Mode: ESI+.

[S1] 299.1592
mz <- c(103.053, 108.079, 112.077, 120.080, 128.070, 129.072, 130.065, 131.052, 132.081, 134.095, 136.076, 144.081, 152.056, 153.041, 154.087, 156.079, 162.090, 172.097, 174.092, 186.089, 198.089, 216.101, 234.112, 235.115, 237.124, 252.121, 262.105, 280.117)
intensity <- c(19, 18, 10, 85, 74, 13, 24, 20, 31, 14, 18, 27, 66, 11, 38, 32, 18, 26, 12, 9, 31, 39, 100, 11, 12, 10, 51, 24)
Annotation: Ion formula probably C14H23N2O5+. This ion alone may not settle the call. Retention 0.5 min.
Peak assignments: 103.053: C8H7+; 120.080: C8H10N+; 128.070: C6H10NO2+; 130.065: C9H8N+; 132.081: C9H10N+; 134.095: C9H12N+; 136.076: C8H10NO+; 144.081: C10H10N+; 162.090: C10H12NO+; 172.097: C8H14NO3+; 174.092: C11H12NO+; 198.089: C10H14O4+•; 216.101: C13H14NO2+ (loss of CH9NO3); 234.112: C13H16NO3+ (loss of CH7NO2)

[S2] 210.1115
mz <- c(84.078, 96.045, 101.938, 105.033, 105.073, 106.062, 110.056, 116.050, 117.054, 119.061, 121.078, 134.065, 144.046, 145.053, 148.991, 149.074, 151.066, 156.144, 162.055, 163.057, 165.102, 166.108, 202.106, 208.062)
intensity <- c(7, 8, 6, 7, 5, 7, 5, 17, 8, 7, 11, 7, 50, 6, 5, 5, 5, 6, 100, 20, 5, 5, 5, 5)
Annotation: Ion formula probably C11H16NO3+. The call may need more than this one scan. Retention 1.3 min.
Peak assignments: 105.033: C7H5O+; 162.055: C9H8NO2+ (loss of C2H8O)

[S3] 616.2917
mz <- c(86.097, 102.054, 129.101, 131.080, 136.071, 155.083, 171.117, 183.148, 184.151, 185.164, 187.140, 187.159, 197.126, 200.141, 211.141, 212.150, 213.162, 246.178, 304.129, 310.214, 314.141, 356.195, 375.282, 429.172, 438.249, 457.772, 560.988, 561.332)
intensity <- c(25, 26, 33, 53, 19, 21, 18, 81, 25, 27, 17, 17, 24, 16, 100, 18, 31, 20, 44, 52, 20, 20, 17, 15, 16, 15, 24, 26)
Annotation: Low-mass fragments fit 171.117 C13H15+, 86.097 C5H12N+. Often a marker: 86.097 (leucine or isoleucine immonium); isomers are possible. Retention 3.2 min.

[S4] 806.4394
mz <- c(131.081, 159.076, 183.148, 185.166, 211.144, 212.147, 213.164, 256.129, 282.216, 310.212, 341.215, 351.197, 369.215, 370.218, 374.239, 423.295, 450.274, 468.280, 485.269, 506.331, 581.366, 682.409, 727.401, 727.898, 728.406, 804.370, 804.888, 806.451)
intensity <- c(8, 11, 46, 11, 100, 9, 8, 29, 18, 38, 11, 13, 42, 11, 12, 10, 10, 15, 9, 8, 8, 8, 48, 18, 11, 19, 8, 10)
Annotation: Low-mass fragments fit 159.076 C6H11N2O3+, 131.081 C5H11N2O2+. Retention 3.2 min.

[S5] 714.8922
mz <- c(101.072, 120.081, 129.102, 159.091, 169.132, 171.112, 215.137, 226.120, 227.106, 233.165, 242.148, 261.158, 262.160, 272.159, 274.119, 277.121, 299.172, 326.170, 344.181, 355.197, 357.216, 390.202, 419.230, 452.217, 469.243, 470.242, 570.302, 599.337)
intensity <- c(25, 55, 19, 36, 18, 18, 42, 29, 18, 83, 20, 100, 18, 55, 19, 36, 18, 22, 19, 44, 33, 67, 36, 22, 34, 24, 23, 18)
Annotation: Low-mass fragments fit 171.112 C8H15N2O2+, 159.091 C10H11N2+, 120.081 C8H10N+. Often a marker: 159.091 (tryptophan immonium), 120.081 (phenylalanine immonium); isomers are possible. Retention 3.6 min.

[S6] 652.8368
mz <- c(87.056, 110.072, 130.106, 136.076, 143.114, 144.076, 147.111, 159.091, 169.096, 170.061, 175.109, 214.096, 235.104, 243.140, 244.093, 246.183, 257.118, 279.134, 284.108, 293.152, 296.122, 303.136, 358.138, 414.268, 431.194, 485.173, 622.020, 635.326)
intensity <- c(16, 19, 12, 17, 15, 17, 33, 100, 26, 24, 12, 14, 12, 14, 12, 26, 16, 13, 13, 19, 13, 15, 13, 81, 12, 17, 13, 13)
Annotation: Low-mass fragments fit 159.091 C10H11N2+, 136.076 C8H10NO+. Often a marker: 159.091 (tryptophan immonium), 136.076 (tyrosine immonium); isomers are possible. Retention 3.6 min.

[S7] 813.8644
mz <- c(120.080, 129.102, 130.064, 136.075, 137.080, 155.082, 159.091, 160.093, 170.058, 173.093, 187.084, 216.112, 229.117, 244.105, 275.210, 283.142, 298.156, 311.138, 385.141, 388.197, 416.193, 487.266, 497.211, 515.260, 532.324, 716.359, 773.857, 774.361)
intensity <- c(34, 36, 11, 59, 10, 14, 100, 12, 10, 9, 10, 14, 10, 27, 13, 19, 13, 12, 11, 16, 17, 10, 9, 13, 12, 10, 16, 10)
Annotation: Low-mass fragments fit 159.091 C10H11N2+, 136.075 C8H10NO+, 130.064 C9H8N+, 129.102 C6H13N2O+, 120.080 C8H10N+. Often a marker: 159.091 (tryptophan immonium), 136.075 (tyrosine immonium), 120.080 (phenylalanine immonium); isomers are possible. Retention 3.7 min.

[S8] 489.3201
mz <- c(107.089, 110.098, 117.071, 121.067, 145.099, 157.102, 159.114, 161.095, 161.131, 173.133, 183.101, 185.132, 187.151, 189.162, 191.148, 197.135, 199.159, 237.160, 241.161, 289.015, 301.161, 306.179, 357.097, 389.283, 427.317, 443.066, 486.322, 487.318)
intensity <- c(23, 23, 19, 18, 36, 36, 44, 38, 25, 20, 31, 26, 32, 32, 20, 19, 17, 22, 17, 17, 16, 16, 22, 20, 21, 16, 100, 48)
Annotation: Ion formula probably C29H45O6+. Retention 4.1 min.

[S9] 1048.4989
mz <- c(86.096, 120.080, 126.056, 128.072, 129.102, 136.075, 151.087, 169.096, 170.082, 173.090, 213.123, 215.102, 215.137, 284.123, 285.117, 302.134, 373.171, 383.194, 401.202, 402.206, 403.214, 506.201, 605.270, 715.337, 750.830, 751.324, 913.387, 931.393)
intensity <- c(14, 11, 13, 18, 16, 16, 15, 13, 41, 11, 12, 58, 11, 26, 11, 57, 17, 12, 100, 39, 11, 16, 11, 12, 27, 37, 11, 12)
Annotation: Low-mass fragments fit 129.102 C6H13N2O+, 120.080 C8H10N+, 86.096 C5H12N+. Retention 4.3 min.

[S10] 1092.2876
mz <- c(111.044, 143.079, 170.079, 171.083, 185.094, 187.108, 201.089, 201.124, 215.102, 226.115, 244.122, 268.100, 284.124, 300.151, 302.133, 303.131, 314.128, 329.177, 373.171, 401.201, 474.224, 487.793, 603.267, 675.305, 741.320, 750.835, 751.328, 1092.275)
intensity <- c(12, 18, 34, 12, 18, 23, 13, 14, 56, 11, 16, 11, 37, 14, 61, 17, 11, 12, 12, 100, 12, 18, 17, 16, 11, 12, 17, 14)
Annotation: Low-mass fragments fit 111.044 C6H7O2+. Retention 4.3 min.

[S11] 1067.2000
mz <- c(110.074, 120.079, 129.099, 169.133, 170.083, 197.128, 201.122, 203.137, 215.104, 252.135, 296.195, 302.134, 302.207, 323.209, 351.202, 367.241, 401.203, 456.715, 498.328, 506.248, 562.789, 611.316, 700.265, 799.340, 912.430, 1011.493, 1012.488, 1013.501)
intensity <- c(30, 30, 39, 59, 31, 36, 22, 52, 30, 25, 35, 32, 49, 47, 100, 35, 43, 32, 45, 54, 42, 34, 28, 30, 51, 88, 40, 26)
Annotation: Low-mass fragments fit 169.133 C9H17N2O+. Retention 4.5 min.

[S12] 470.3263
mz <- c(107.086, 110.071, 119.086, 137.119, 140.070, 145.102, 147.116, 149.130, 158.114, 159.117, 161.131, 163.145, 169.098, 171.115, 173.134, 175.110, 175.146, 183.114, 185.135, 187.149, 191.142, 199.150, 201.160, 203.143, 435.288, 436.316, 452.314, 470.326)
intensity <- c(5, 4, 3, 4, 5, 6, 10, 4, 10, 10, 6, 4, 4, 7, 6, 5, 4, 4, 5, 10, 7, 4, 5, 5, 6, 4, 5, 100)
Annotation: Ion formula probably C29H44NO4+. Retention 4.6 min.

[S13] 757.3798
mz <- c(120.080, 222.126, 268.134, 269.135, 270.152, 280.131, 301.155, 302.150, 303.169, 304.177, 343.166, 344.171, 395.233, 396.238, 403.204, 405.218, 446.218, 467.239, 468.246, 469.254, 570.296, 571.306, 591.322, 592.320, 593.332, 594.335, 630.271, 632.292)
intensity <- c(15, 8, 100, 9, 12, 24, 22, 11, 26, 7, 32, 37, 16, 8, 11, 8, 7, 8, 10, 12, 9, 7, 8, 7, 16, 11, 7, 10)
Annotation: Low-mass fragments fit 120.080 C8H10N+. Often a marker: 120.080 (phenylalanine immonium); isomers are possible. Retention 4.8 min.

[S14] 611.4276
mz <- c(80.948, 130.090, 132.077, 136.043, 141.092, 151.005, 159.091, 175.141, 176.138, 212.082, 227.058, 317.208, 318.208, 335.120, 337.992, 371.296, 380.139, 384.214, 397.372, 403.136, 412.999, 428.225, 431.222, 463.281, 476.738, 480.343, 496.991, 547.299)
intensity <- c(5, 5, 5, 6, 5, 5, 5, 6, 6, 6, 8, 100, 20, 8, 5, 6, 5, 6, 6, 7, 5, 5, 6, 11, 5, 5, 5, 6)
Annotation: Ion formula probably C36H60NaO6+. This ion alone may not settle the call. Retention 6.8 min.
Peak assignments: 317.208: C18H30NaO3+

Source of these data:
Species: Mus musculus
Mass spectrometer: impact
Run details: extract: methanol-water (1:1); health: healthy; method: C18 RP-UHPLC, Bruker Maxis Impact, positive ESI; material: caecum tissue
Title: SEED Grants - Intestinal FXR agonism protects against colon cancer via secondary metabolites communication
Keywords: SEED Grants, Mouse, GNPS, Metabolomics
